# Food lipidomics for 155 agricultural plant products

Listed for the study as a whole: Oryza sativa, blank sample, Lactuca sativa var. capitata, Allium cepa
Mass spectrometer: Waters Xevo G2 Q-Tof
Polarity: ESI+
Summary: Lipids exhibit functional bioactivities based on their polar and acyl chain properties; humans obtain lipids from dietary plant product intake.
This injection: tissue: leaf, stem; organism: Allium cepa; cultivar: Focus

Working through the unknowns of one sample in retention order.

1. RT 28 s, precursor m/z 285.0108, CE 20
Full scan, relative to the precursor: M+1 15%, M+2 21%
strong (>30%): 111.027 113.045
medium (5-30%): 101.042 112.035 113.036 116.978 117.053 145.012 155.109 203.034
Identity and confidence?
Formula candidates: C9H9N4O3S2+, score 0.29.

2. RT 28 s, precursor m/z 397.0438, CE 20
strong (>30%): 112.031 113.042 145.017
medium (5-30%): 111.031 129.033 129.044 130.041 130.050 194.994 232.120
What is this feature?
Formula candidates: C14H13N4O8S+, score 0.28. Low-mass fragments fit 130.050 C5H8NO3+, 129.044 C8H5N2+.

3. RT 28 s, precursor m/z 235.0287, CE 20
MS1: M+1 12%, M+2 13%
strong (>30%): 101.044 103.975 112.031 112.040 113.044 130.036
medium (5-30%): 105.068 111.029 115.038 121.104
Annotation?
Not annotated.

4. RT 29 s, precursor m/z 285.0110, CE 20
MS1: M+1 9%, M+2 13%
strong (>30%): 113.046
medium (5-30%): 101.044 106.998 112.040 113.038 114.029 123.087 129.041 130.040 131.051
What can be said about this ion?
Formula candidates: C9H9N4O3S2+, score 0.14.

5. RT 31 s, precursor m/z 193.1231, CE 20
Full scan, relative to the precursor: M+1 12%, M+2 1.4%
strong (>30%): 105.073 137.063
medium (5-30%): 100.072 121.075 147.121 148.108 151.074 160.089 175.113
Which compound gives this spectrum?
Best ion formula, uncertain: C12H17O2+. Some main peaks are unassigned, so the spectrum may be mixed.

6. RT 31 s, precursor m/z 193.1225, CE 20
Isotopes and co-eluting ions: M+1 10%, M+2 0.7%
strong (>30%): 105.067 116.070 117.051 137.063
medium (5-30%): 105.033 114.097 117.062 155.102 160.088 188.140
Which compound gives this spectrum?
The ion is C12H17O2+. A better scan would help confirm this. Some main peaks are unassigned, so the spectrum may be mixed.

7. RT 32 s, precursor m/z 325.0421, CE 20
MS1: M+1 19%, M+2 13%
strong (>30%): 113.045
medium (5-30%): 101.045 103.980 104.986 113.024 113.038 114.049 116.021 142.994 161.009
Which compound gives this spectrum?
Low-mass fragments fit 113.038 C9H5+, 113.024 C5H5O3+.

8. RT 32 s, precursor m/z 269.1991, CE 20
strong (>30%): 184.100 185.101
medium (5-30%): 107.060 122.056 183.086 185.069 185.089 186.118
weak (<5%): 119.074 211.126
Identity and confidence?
C18H24N2, seen as [M+H]+; assigned to 6PPD, CC(C)CC(C)Nc1ccc(Nc2ccccc2)cc1. Class: Organonitrogen compounds. A better scan would help confirm this.
Chance of each structure for C18H24N2 [M+H]+: 6PPD, CC(C)CC(C)Nc1ccc(Nc2ccccc2)cc1 (0.93) | not listed (0.07)
Peak assignments: m/z 107.060 C6H7N2+ | m/z 184.100 C12H12N2+•

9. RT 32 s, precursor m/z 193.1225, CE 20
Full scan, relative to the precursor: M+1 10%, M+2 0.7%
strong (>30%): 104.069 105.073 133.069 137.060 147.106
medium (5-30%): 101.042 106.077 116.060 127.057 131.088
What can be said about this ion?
Best ion formula, uncertain: C12H17O2+. A better scan would help confirm this. Some main peaks are unassigned, so the spectrum may be mixed.

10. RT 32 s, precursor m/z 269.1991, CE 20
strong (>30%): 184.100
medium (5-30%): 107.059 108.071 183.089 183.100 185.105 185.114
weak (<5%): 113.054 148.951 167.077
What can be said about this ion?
C18H24N2, seen as [M+H]+; assigned to 6PPD, CC(C)CC(C)Nc1ccc(Nc2ccccc2)cc1. Class: Organonitrogen compounds. A better scan would help confirm this.
Chance of each structure for C18H24N2 [M+H]+: 6PPD, CC(C)CC(C)Nc1ccc(Nc2ccccc2)cc1 (0.93) | not listed (0.07)
Peak assignments: m/z 184.100 C12H12N2+•

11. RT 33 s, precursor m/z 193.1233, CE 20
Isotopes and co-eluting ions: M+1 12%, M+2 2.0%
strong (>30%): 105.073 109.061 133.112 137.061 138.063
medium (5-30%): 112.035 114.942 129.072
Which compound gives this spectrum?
Best ion formula, uncertain: C12H17O2+. A better scan would help confirm this. Some main peaks are unassigned, so the spectrum may be mixed.

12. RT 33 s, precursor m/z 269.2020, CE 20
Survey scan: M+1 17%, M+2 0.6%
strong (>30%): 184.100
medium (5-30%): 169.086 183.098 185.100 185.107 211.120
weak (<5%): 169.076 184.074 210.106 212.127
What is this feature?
C18H24N2, seen as [M+H]+; assigned to 6PPD, CC(C)CC(C)Nc1ccc(Nc2ccccc2)cc1. Class: Organonitrogen compounds. A better scan would help confirm this.
Chance of each structure for C18H24N2 [M+H]+: 6PPD, CC(C)CC(C)Nc1ccc(Nc2ccccc2)cc1 (0.93) | not listed (0.07)
Peak assignments: m/z 169.076 C11H9N2+ | m/z 184.100 C12H12N2+• | m/z 185.107 C12H13N2+

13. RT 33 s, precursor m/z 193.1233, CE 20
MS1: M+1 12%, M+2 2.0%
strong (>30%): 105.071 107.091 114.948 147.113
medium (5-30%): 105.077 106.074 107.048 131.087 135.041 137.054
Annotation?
Best ion formula, uncertain: C12H17O2+. A better scan would help confirm this. Some main peaks are unassigned, so the spectrum may be mixed.

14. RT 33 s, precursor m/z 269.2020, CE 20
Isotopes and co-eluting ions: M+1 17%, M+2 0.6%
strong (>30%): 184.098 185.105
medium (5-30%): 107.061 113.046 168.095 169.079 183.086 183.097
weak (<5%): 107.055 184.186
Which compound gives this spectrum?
The ion is C18H25N2+. A better scan would help confirm this.

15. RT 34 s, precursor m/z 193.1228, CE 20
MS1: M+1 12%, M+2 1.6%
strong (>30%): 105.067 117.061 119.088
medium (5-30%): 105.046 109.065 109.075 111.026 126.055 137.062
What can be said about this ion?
The ion is C12H17O2+. A better scan would help confirm this. Some main peaks are unassigned, so the spectrum may be mixed.

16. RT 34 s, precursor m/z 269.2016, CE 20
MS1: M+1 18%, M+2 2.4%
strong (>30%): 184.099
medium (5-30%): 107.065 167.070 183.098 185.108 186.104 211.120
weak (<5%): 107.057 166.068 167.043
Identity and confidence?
C18H24N2, seen as [M+H]+; assigned to 6PPD, CC(C)CC(C)Nc1ccc(Nc2ccccc2)cc1. Class: Organonitrogen compounds. A better scan would help confirm this.
Chance of each structure for C18H24N2 [M+H]+: 6PPD, CC(C)CC(C)Nc1ccc(Nc2ccccc2)cc1 (0.93) | not listed (0.07)
Peak assignments: m/z 184.099 C12H12N2+• | m/z 185.108 C12H13N2+

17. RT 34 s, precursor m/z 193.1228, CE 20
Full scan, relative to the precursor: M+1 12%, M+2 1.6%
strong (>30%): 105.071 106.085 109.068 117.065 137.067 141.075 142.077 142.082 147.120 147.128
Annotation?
Best ion formula, uncertain: C12H17O2+. A better scan would help confirm this. Some main peaks are unassigned, so the spectrum may be mixed.

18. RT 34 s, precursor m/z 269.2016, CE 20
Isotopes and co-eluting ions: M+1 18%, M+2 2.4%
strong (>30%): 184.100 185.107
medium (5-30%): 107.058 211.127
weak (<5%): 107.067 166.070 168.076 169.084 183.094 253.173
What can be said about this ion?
C18H24N2, seen as [M+H]+; assigned to 6PPD, CC(C)CC(C)Nc1ccc(Nc2ccccc2)cc1. Class: Organonitrogen compounds. A better scan would help confirm this.
Chance of each structure for C18H24N2 [M+H]+: 6PPD, CC(C)CC(C)Nc1ccc(Nc2ccccc2)cc1 (0.93) | not listed (0.07)
Peak assignments: m/z 184.100 C12H12N2+• | m/z 185.107 C12H13N2+

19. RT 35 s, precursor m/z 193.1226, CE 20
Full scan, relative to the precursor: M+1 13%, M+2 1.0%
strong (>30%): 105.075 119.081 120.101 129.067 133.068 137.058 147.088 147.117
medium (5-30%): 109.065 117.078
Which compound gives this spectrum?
Best ion formula, uncertain: C12H17O2+. Some main peaks are unassigned, so the spectrum may be mixed.

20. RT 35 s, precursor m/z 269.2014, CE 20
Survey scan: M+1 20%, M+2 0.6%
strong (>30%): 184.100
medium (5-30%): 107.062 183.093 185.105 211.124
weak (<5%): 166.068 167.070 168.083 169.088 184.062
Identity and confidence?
C18H24N2, seen as [M+H]+; assigned to 6PPD, CC(C)CC(C)Nc1ccc(Nc2ccccc2)cc1. A better scan would help confirm this.
Chance of each structure for C18H24N2 [M+H]+: 6PPD, CC(C)CC(C)Nc1ccc(Nc2ccccc2)cc1 (0.93) | not listed (0.07)
Peak assignments: m/z 183.093 C12H11N2+ | m/z 184.100 C12H12N2+• | m/z 211.124 C14H15N2+

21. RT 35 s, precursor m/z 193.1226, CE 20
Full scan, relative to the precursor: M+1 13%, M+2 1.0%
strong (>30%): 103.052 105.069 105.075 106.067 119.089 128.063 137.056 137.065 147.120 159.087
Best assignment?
Best ion formula, uncertain: C12H17O2+. Some main peaks are unassigned, so the spectrum may be mixed.

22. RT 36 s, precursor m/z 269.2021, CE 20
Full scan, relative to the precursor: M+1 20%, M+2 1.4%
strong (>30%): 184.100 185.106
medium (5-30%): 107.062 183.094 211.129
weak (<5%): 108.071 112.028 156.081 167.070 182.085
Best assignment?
C18H24N2, seen as [M+H]+; assigned to 6PPD, CC(C)CC(C)Nc1ccc(Nc2ccccc2)cc1. Class: Organonitrogen compounds. A better scan would help confirm this.
Chance of each structure for C18H24N2 [M+H]+: 6PPD, CC(C)CC(C)Nc1ccc(Nc2ccccc2)cc1 (0.93) | not listed (0.07)
Peak assignments: m/z 184.100 C12H12N2+•

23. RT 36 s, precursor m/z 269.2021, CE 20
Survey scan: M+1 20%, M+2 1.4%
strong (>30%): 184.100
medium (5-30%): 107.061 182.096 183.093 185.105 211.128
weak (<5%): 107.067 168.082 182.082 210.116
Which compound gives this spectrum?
C18H24N2, seen as [M+H]+; assigned to 6PPD, CC(C)CC(C)Nc1ccc(Nc2ccccc2)cc1. Class: Organonitrogen compounds. A better scan would help confirm this.
Chance of each structure for C18H24N2 [M+H]+: 6PPD, CC(C)CC(C)Nc1ccc(Nc2ccccc2)cc1 (0.93) | not listed (0.07)
Peak assignments: m/z 107.061 C6H7N2+ | m/z 182.096 C13H12N+ | m/z 184.100 C12H12N2+•

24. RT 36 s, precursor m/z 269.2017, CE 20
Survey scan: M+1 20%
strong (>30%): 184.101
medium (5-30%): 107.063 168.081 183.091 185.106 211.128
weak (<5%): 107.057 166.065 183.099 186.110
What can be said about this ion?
The ion is C18H25N2+. A better scan would help confirm this.

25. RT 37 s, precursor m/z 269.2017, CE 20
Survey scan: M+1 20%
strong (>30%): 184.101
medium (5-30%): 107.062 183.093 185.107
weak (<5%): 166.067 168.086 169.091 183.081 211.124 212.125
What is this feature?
The ion is C18H25N2+. A better scan would help confirm this.

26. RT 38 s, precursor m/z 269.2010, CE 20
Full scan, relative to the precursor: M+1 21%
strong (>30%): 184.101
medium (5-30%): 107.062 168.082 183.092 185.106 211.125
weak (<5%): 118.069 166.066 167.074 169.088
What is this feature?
The ion is C18H25N2+. A better scan would help confirm this.

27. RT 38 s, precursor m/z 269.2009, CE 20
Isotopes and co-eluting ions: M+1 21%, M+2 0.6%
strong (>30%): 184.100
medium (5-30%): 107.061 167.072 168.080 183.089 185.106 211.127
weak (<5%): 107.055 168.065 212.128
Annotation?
C18H24N2, seen as [M+H]+; assigned to 6PPD, CC(C)CC(C)Nc1ccc(Nc2ccccc2)cc1. Class: Organonitrogen compounds. A better scan would help confirm this.
Chance of each structure for C18H24N2 [M+H]+: 6PPD, CC(C)CC(C)Nc1ccc(Nc2ccccc2)cc1 (0.93) | not listed (0.07)
Peak assignments: m/z 107.061 C6H7N2+ | m/z 168.080 C12H10N+ | m/z 184.100 C12H12N2+•

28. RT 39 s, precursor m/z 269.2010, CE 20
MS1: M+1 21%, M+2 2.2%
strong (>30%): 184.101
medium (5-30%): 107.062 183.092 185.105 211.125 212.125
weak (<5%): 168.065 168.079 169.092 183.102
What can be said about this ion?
C18H24N2, seen as [M+H]+; assigned to 6PPD, CC(C)CC(C)Nc1ccc(Nc2ccccc2)cc1. Class: Organonitrogen compounds. A better scan would help confirm this.
Chance of each structure for C18H24N2 [M+H]+: 6PPD, CC(C)CC(C)Nc1ccc(Nc2ccccc2)cc1 (0.93) | not listed (0.07)
Peak assignments: m/z 183.092 C12H11N2+ | m/z 184.101 C12H12N2+• | m/z 211.125 C14H15N2+

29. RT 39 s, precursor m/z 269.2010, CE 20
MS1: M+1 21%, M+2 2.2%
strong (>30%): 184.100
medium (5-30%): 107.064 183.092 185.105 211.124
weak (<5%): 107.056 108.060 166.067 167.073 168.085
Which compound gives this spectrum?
C18H24N2, seen as [M+H]+; assigned to 6PPD, CC(C)CC(C)Nc1ccc(Nc2ccccc2)cc1. Class: Organonitrogen compounds. A better scan would help confirm this.
Chance of each structure for C18H24N2 [M+H]+: 6PPD, CC(C)CC(C)Nc1ccc(Nc2ccccc2)cc1 (0.93) | not listed (0.07)
Peak assignments: m/z 183.092 C12H11N2+ | m/z 184.100 C12H12N2+• | m/z 211.124 C14H15N2+

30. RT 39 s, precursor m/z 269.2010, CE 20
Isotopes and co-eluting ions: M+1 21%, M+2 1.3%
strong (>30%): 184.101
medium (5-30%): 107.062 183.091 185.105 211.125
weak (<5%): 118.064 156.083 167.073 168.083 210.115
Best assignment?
C18H24N2, seen as [M+H]+; assigned to 6PPD, CC(C)CC(C)Nc1ccc(Nc2ccccc2)cc1. Class: Organonitrogen compounds. A better scan would help confirm this.
Chance of each structure for C18H24N2 [M+H]+: 6PPD, CC(C)CC(C)Nc1ccc(Nc2ccccc2)cc1 (0.93) | not listed (0.07)
Peak assignments: m/z 183.091 C12H11N2+ | m/z 184.101 C12H12N2+•
